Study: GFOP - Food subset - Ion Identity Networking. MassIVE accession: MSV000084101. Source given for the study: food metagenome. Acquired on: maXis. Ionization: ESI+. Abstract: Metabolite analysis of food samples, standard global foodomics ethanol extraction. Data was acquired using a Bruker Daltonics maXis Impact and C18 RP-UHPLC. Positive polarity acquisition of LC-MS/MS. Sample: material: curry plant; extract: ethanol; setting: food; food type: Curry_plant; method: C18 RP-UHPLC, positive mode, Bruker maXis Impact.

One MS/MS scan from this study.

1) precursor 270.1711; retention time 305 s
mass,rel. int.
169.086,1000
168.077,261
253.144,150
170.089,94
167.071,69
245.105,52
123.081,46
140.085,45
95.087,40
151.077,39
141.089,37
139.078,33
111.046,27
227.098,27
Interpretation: Ion formula probably C14H24NO4+. Confidence 0.79.
Annotated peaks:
- 123.081 C8H11O+
- 168.077 C9H12O3+•
- 169.086 C9H13O3+
- 253.144 C14H21O4+ loss of NH3
